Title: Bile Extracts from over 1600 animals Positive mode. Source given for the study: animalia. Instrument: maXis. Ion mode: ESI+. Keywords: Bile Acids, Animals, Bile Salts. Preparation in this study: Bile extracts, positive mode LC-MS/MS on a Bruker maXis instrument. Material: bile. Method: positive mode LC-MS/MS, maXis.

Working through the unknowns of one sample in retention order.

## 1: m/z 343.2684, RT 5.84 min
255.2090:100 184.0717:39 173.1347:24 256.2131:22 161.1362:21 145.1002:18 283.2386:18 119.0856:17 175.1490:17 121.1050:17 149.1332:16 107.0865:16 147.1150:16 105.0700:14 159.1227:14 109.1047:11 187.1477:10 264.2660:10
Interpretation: Fragments with one fitting formula: 119.0856 C9H11+, 107.0865 C8H11+, 105.0700 C8H9+.

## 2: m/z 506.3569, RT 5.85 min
184.0742:100 104.1081:93[C5H14NO+] 125.0032:23 506.3509:19 278.2818:13 195.0008:9 176.9946:9[C5H6O5P+] 185.0741:7 481.2477:6 97.0851:5 472.2727:4 269.1361:4 250.0468:3 283.2216:3
Interpretation: A weak lead: LPC O-18:2, C26H52NO6P, [M+H]+. Estimated probability 0.68.

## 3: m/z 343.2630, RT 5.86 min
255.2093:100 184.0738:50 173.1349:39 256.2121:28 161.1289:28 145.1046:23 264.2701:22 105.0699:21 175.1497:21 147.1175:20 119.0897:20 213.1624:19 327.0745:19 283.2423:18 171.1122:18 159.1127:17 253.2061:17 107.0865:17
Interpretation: Mass differences fit C2H4O2 to 283.2423. Fragments with one fitting formula: 147.1175 C11H15+, 107.0865 C8H11+, 105.0699 C8H9+.

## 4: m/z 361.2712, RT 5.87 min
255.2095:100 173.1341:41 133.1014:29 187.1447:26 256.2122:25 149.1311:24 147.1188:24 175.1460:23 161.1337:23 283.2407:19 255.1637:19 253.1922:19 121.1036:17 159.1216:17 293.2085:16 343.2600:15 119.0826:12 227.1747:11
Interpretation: Mass differences fit H2O to 343.2600, C5H8 to 293.2085. Fragments with one fitting formula: 161.1337 C12H17+, 133.1014 C10H13+.

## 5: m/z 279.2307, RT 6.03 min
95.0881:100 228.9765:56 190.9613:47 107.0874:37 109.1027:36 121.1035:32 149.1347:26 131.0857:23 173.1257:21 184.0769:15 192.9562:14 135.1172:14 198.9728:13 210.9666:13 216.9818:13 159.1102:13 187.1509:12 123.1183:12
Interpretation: Best ion formula, uncertain: C18H31O2+. Much of the strong signal is not assigned to this ion.

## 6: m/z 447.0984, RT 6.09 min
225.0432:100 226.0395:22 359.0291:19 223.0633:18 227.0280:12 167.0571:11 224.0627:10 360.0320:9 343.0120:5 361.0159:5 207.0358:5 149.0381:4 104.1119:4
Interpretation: Likely siloxane background ion. Estimated probability 0.95.

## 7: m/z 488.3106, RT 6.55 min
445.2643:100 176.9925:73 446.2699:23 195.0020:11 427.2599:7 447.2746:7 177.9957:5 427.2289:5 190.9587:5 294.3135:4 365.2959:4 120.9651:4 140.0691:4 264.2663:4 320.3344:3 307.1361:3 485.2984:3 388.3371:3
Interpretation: Composition C23H48NNaO6P+; not identified further. Much of the strong signal is not assigned to this ion.

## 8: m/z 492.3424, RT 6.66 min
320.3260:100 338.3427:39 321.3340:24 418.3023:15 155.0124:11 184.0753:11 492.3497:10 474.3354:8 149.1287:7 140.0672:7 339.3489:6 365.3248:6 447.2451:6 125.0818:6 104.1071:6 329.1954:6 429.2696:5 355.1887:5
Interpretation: Best ion formula, uncertain: C25H51NO6P+. A better scan would help confirm this.
